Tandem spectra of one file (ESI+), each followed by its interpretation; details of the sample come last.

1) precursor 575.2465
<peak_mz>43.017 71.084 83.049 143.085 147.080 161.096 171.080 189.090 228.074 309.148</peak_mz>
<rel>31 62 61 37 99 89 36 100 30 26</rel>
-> Ion C28H40NaO11+, likely [M+Na]+ of C28H40O11; structure open. This ion alone may not settle the call. Estimated probability 0.86. Retention time: 2.8 min.
Peak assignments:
- m/z 309.148 C20H21O3+
- m/z 228.074 C12H13NaO3+•
- m/z 189.090 C12H13O2+
- m/z 171.080 C12H11O+
- m/z 161.096 C11H13O+
- m/z 147.080 C10H11O+
- m/z 143.085 C11H11+
- m/z 83.049 C5H7O+
- m/z 71.084 C5H11+
- m/z 43.017 C2H3O+

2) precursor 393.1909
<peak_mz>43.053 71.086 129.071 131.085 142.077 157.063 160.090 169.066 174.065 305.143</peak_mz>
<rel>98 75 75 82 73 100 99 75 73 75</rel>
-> Tentative composition C21H29O7+. A better scan would help confirm this. Retention time: 2.8 min.

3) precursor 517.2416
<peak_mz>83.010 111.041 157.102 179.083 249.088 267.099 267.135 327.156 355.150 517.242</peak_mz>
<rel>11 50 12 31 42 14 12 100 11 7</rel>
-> Tentative composition C28H37O9+. A better scan would help confirm this. Much of the strong signal is not assigned to this ion. Retention time: 2.8 min.

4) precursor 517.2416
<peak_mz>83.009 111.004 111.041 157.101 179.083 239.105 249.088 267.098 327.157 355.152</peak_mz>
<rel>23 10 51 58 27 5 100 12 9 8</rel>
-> Tentative composition C28H37O9+. A better scan would help confirm this. Much of the strong signal is not assigned to this ion. Retention time: 2.8 min.

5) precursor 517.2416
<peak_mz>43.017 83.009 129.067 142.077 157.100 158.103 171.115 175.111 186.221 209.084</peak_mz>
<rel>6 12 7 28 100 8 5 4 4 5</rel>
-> Ion C26H38NaO9+, likely [M+Na]+ of C26H38O9; structure open. Likely class: Prenol lipids. This ion alone may not settle the call. Estimated probability 0.90. Retention time: 2.8 min.
Peak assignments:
- m/z 157.100 C12H13+
- m/z 142.077 C11H10+•
- m/z 43.017 C2H3O+

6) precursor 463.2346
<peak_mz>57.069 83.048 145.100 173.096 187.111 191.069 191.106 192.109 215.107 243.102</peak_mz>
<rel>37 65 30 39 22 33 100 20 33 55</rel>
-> Tentative composition C25H35O8+. A better scan would help confirm this. Estimated probability 0.82. Retention time: 2.8 min.
Peak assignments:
- m/z 243.102 C15H15O3+
- m/z 215.107 C14H15O2+
- m/z 191.106 C12H15O2+
- m/z 191.069 C11H11O3+
- m/z 187.111 C13H15O+
- m/z 173.096 C12H13O+
- m/z 145.100 C11H13+
- m/z 83.048 C5H7O+
- m/z 57.069 C4H9+

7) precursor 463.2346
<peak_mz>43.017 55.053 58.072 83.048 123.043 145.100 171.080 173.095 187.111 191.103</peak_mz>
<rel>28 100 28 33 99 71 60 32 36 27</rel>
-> Tentative composition C25H35O8+. A better scan would help confirm this. Estimated probability 0.82. Retention time: 2.8 min.
Peak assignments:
- m/z 187.111 C13H15O+
- m/z 173.095 C12H13O+
- m/z 171.080 C12H11O+
- m/z 145.100 C11H13+
- m/z 123.043 C7H7O2+
- m/z 83.048 C5H7O+
- m/z 55.053 C4H7+
- m/z 43.017 C2H3O+

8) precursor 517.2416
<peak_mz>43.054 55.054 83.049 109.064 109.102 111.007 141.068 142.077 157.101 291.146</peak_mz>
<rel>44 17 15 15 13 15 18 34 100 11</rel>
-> Ion C26H38NaO9+, likely [M+Na]+ of C26H38O9; structure open. This ion alone may not settle the call. Estimated probability 0.83. Retention time: 2.8 min.
Peak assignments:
- m/z 157.101 C12H13+
- m/z 142.077 C11H10+•
- m/z 111.007 C5H3O3+
- m/z 109.102 C8H13+
- m/z 109.064 C7H9O+
- m/z 83.049 C5H7O+
- m/z 55.054 C4H7+
- m/z 43.054 C3H7+

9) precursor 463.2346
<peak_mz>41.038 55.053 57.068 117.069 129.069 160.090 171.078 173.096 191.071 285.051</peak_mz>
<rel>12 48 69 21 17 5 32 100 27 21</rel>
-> Tentative composition C25H35O8+. A better scan would help confirm this. Estimated probability 0.84. Retention time: 2.8 min.
Peak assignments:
- m/z 191.071 C11H11O3+
- m/z 173.096 C12H13O+
- m/z 129.069 C10H9+
- m/z 117.069 C9H9+
- m/z 55.053 C4H7+
- m/z 41.038 C3H5+

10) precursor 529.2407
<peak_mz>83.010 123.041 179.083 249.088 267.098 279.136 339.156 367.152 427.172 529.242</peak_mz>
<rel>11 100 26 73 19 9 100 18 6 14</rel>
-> Tentative composition C27H38NaO9+. Estimated probability 0.57. Retention time: 2.8 min.
Candidates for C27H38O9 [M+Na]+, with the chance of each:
- CC=C(C)C(=O)OC1C=C(C)C2C3OC(=O)C(C)(O)C3C(OC(=O)C(C)CC)CC(C)(OC(C)=O)C12 (21%)
- none of these (79%)
Peak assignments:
- m/z 529.242 C27H38NaO9+ precursor
- m/z 367.152 C20H24NaO5+
- m/z 267.098 C15H16NaO3+
- m/z 249.088 C15H14NaO2+
- m/z 123.041 C5H8NaO2+
- m/z 83.010 C2H4NaO2+

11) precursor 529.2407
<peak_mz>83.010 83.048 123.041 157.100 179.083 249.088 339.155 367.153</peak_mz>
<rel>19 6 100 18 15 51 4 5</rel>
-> Tentative composition C27H38NaO9+. Estimated probability 0.57. Retention time: 2.8 min.
Candidates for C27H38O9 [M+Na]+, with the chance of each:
- CC=C(C)C(=O)OC1C=C(C)C2C3OC(=O)C(C)(O)C3C(OC(=O)C(C)CC)CC(C)(OC(C)=O)C12 (21%)
- none of these (79%)
Peak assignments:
- m/z 367.153 C20H24NaO5+
- m/z 249.088 C15H14NaO2+
- m/z 157.100 C12H13+
- m/z 123.041 C5H8NaO2+
- m/z 83.048 C3H8NaO+
- m/z 83.010 C2H4NaO2+

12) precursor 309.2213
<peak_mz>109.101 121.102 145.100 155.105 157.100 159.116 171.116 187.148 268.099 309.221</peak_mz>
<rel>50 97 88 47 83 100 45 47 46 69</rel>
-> Tentative composition C22H29O+. Estimated probability 0.58. Retention time: 2.8 min.
Peak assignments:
- m/z 309.221 C22H29O+ precursor
- m/z 187.148 C14H19+
- m/z 171.116 C13H15+
- m/z 159.116 C12H15+
- m/z 157.100 C12H13+
- m/z 145.100 C11H13+
- m/z 121.102 C9H13+
- m/z 109.101 C8H13+

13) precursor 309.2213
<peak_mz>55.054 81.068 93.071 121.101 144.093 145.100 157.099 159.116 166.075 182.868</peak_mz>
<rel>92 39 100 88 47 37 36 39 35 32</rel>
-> Composition C22H29O+; not identified further. A better scan would help confirm this. Estimated probability 0.95. Retention time: 2.9 min.
Candidates, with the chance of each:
- CC(C=CC=C(C)C=CC1C(C)=CC(O)CC1(C)C)=CC=CC=O as [M+H-H2O]+ (17%)
- CC(C=CC=C(C)C=CC=CC1=C(C)C=CCC1(C)C)=CC=O as [M+H]+ (10%)
- 2,6,11,15-tetramethyloctadeca-2,4,6,8,10,12,14,16-octaenal, CC=CC(C)=CC=CC(C)=CC=CC=C(C)C=CC=C(C)C=O as [M+H]+ (4%)
- none of these (69%)
Peak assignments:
- m/z 159.116 C12H15+
- m/z 145.100 C11H13+
- m/z 144.093 C11H12+•
- m/z 121.101 C9H13+
- m/z 93.071 C7H9+
- m/z 55.054 C4H7+

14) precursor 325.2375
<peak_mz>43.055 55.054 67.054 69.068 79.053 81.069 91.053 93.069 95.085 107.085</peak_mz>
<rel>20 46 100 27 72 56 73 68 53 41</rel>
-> Ion C19H33O4+, likely [M+H]+ of C19H32O4; structure open. Estimated probability 0.85. Retention time: 2.9 min.
Peak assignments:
- m/z 107.085 C8H11+
- m/z 95.085 C7H11+
- m/z 93.069 C7H9+
- m/z 91.053 C7H7+
- m/z 81.069 C6H9+
- m/z 79.053 C6H7+
- m/z 67.054 C5H7+
- m/z 55.054 C4H7+
- m/z 43.055 C3H7+

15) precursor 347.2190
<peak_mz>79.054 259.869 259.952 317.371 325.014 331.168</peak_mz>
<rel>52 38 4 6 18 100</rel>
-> Tentative composition C19H32NaO4+. This ion alone may not settle the call. Much of the strong signal is not assigned to this ion. Retention time: 2.9 min.

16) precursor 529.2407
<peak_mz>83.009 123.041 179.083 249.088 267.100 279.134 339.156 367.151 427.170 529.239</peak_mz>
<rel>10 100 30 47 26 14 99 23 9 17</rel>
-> Tentative composition C27H38NaO9+. Estimated probability 0.57. Retention time: 2.9 min.
Candidates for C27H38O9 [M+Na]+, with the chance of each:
- CC=C(C)C(=O)OC1C=C(C)C2C3OC(=O)C(C)(O)C3C(OC(=O)C(C)CC)CC(C)(OC(C)=O)C12 (21%)
- none of these (79%)
Peak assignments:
- m/z 529.239 C27H38NaO9+ precursor
- m/z 427.170 C22H28NaO7+
- m/z 367.151 C20H24NaO5+
- m/z 279.134 C17H20NaO2+
- m/z 249.088 C15H14NaO2+
- m/z 123.041 C5H8NaO2+
- m/z 83.009 C2H4NaO2+

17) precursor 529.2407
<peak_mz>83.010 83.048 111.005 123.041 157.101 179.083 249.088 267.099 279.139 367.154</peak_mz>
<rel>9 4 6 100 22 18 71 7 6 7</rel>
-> Tentative composition C27H38NaO9+. Estimated probability 0.57. Retention time: 2.9 min.
Candidates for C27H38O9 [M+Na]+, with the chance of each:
- CC=C(C)C(=O)OC1C=C(C)C2C3OC(=O)C(C)(O)C3C(OC(=O)C(C)CC)CC(C)(OC(C)=O)C12 (21%)
- none of these (79%)
Peak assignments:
- m/z 367.154 C20H24NaO5+
- m/z 279.139 C19H19O2+
- m/z 249.088 C15H14NaO2+
- m/z 157.101 C12H13+
- m/z 123.041 C5H8NaO2+
- m/z 111.005 C3H4NaO3+
- m/z 83.010 C2H4NaO2+

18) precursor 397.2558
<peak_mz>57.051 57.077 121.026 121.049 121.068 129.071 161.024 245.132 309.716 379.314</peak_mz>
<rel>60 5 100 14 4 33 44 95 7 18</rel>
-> Tentative composition C22H37O6+. A better scan would help confirm this. Much of the strong signal is not assigned to this ion. Retention time: 2.9 min.

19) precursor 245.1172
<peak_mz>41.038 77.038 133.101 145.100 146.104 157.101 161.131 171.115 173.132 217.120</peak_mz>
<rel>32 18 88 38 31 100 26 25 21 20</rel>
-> Ion C15H17O3+, likely [M+H]+ of C15H16O3; structure open. Estimated probability 0.72. Retention time: 2.9 min.
Candidates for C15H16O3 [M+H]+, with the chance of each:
- Dehydroleucodine, C=C1C(=O)OC2C1CCC(C)=C1C(=O)C=C(C)C12 (6%)
- CC1=C(Cc2c(C)ccc(C)c2C)C(=O)OC1=O (in silico) (5%)
- none of these (89%)
Peak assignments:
- m/z 217.120 C14H17O2+ loss of CO
- m/z 173.132 C13H17+ loss of C2O3
- m/z 157.101 C12H13+ loss of C3H4O3
- m/z 145.100 C11H13+
- m/z 133.101 C10H13+
- m/z 77.038 C6H5+
- m/z 41.038 C3H5+

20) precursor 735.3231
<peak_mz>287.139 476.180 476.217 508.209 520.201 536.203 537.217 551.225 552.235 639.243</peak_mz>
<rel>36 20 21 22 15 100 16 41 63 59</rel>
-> Tentative composition C38H47N4O11+. This ion alone may not settle the call. Estimated probability 0.53. Retention time: 2.9 min.
Peak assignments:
- m/z 639.243 C35H35N4O8+ loss of C3H12O3
- m/z 537.217 C24H33N4O10+
- m/z 536.203 C28H30N3O8+
- m/z 520.201 C25H32N2O10+•
- m/z 476.217 C27H30N3O5+
- m/z 476.180 C26H26N3O6+
- m/z 287.139 C16H19N2O3+

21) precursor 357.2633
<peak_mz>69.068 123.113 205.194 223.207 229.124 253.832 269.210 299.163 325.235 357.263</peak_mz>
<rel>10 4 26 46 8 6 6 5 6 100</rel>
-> Tentative composition C20H37O5+. Retention time: 2.9 min.

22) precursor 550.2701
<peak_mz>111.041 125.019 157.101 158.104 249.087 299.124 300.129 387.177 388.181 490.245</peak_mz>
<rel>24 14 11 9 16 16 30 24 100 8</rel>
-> Tentative composition C27H42NaO10+. The selected precursor is its M+1 isotope peak. Retention time: 2.9 min.

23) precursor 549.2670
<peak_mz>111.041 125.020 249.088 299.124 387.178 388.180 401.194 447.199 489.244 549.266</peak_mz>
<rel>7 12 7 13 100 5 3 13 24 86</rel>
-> Tentative composition C27H42NaO10+. Estimated probability 0.71. Retention time: 2.9 min.
Peak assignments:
- m/z 549.266 C27H42NaO10+ precursor
- m/z 489.244 C25H38NaO8+ loss of C2H4O2
- m/z 387.178 C20H28NaO6+
- m/z 299.124 C16H20NaO4+
- m/z 125.020 C4H6NaO3+
- m/z 111.041 C4H8NaO2+

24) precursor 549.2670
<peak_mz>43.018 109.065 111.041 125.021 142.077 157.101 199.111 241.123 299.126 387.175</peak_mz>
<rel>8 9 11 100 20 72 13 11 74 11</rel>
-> Tentative composition C27H42NaO10+. A better scan would help confirm this. Estimated probability 0.69. Retention time: 2.9 min.
Peak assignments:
- m/z 387.175 C20H28NaO6+
- m/z 241.123 C16H17O2+
- m/z 199.111 C14H15O+
- m/z 157.101 C12H13+
- m/z 142.077 C11H10+•
- m/z 125.021 C4H6NaO3+
- m/z 111.041 C4H8NaO2+
- m/z 109.065 C7H9O+
- m/z 43.018 C2H3O+

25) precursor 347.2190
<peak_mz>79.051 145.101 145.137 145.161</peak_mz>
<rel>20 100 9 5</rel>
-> Tentative composition C21H31O4+. A better scan would help confirm this. Estimated probability 0.67. Retention time: 2.9 min.
Candidates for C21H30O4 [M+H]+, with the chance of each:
- CC(=O)OC1CCC2(C)C(=CC(O)C3C4CCC(=O)C4(C)CCC32)C1 (22%)
- 3beta-Acetoxy-19-hydroxyandrost-5-en-17-one, CC(=O)OC1CCC2(CO)C(=CCC3C4CCC(=O)C4(C)CCC32)C1 (6%)
- CC(=O)OC1C=C2CC(O)CCC2(C)C2CCC3(C)C(=O)CCC3C12 (5%)
- none of these (67%)
Peak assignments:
- m/z 145.101 C11H13+

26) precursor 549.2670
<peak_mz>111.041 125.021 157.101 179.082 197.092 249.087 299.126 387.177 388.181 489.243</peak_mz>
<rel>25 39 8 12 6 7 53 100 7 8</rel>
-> Tentative composition C27H42NaO10+. Estimated probability 0.71. Retention time: 2.9 min.
Peak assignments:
- m/z 489.243 C25H38NaO8+ loss of C2H4O2
- m/z 387.177 C20H28NaO6+
- m/z 197.092 C12H14NaO+
- m/z 157.101 C12H13+
- m/z 125.021 C4H6NaO3+
- m/z 111.041 C4H8NaO2+

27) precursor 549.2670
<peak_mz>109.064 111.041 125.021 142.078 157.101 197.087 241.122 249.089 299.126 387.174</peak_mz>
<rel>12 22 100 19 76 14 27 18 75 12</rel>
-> Tentative composition C27H42NaO10+. A better scan would help confirm this. Estimated probability 0.69. Retention time: 2.9 min.
Peak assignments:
- m/z 241.122 C16H17O2+
- m/z 157.101 C12H13+
- m/z 142.078 C11H10+•
- m/z 125.021 C4H6NaO3+
- m/z 111.041 C4H8NaO2+
- m/z 109.064 C7H9O+

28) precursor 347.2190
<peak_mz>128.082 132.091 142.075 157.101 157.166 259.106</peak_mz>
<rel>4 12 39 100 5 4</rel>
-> Tentative composition C21H31O4+. A better scan would help confirm this. Estimated probability 0.66. Retention time: 3.0 min.
Candidates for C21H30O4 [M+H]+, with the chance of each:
- CC(=O)OC1CCC2(C)C(=CC(O)C3C4CCC(=O)C4(C)CCC32)C1 (22%)
- 3beta-Acetoxy-19-hydroxyandrost-5-en-17-one, CC(=O)OC1CCC2(CO)C(=CCC3C4CCC(=O)C4(C)CCC32)C1 (6%)
- CC(=O)OC1C=C2CC(O)CCC2(C)C2CCC3(C)C(=O)CCC3C12 (5%)
- none of these (67%)
Peak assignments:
- m/z 157.101 C12H13+

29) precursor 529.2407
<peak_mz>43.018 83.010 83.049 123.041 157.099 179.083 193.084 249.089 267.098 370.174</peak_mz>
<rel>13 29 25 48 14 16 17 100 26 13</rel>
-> Ion C27H38NaO9+, likely [M+Na]+ of C27H38O9; structure open. A better scan would help confirm this. Estimated probability 0.78. Retention time: 3.0 min.
Candidates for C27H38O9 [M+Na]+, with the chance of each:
- CC=C(C)C(=O)OC1C=C(C)C2C3OC(=O)C(C)(O)C3C(OC(=O)C(C)CC)CC(C)(OC(C)=O)C12 (10%)
- CC=C(C)C(=O)OC1CC2C(=C1C)C1OC(=O)C(C)(O)C1C(OC(=O)C(C)CC)CC2(C)OC(C)=O (4%)
- none of these (86%)
Peak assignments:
- m/z 370.174 C20H27NaO5+•
- m/z 267.098 C15H16NaO3+
- m/z 193.084 C9H14NaO3+
- m/z 123.041 C5H8NaO2+
- m/z 83.049 C5H7O+
- m/z 83.010 C2H4NaO2+
- m/z 43.018 C2H3O+

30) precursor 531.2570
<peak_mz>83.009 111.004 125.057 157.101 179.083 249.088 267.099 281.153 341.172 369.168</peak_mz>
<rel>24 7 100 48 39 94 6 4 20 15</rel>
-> Fragments with one fitting formula: 157.101 C12H13+. Tentative formulas, best first: C27H40NaO9+ 0.16. Retention time: 3.0 min.

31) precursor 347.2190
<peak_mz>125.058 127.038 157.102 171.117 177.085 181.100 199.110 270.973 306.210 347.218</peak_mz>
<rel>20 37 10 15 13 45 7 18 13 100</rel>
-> Tentative composition C21H31O4+. A better scan would help confirm this. Estimated probability 0.63. Retention time: 3.0 min.
Candidates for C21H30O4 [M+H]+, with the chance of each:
- CC(=O)OC1CCC2(C)C(=CC(O)C3C4CCC(=O)C4(C)CCC32)C1 (18%)
- 3beta-Acetoxy-19-hydroxyandrost-5-en-17-one, CC(=O)OC1CCC2(CO)C(=CCC3C4CCC(=O)C4(C)CCC32)C1 (5%)
- CC(=O)OC1C=C2CC(O)CCC2(C)C2CCC3(C)C(=O)CCC3C12 (4%)
- none of these (73%)
Peak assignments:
- m/z 347.218 C21H31O4+ precursor
- m/z 199.110 C14H15O+
- m/z 181.100 C14H13+
- m/z 171.117 C13H15+
- m/z 157.102 C12H13+
- m/z 127.038 C6H7O3+

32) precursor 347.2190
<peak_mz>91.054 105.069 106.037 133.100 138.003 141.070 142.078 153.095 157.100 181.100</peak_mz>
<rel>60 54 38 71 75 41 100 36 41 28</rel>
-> Tentative composition C21H31O4+. A better scan would help confirm this. Estimated probability 0.71. Retention time: 3.0 min.
Candidates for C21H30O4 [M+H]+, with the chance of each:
- CC(=O)OC1CCC2(C)C(=CC(O)C3C4CCC(=O)C4(C)CCC32)C1 (22%)
- 3beta-Acetoxy-19-hydroxyandrost-5-en-17-one, CC(=O)OC1CCC2(CO)C(=CCC3C4CCC(=O)C4(C)CCC32)C1 (6%)
- CC(=O)OC1C=C2CC(O)CCC2(C)C2CCC3(C)C(=O)CCC3C12 (5%)
- none of these (67%)
Peak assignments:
- m/z 181.100 C14H13+
- m/z 157.100 C12H13+
- m/z 142.078 C11H10+•
- m/z 141.070 C11H9+
- m/z 133.100 C10H13+
- m/z 105.069 C8H9+
- m/z 91.054 C7H7+

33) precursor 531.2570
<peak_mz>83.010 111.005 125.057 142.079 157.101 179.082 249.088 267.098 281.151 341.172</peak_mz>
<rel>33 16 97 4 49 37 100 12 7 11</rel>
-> Fragments with one fitting formula: 157.101 C12H13+. Tentative formulas, best first: C27H40NaO9+ 0.15. Retention time: 3.0 min.

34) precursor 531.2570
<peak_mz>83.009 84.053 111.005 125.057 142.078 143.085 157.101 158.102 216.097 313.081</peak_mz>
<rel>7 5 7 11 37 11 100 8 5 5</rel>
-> Ion C27H40NaO9+, likely [M+Na]+ of C27H40O9; structure open. This ion alone may not settle the call. Estimated probability 0.85. Retention time: 3.0 min.
Peak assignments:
- m/z 157.101 C12H13+
- m/z 143.085 C11H11+
- m/z 142.078 C11H10+•
- m/z 125.057 C5H10NaO2+
- m/z 111.005 C3H4NaO3+
- m/z 83.009 C2H4NaO2+

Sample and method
Organism or sample type: Thapsia garganica
Preparation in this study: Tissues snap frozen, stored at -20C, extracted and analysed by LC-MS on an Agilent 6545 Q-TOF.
Title: Thapsia Chemical Defense
Accession: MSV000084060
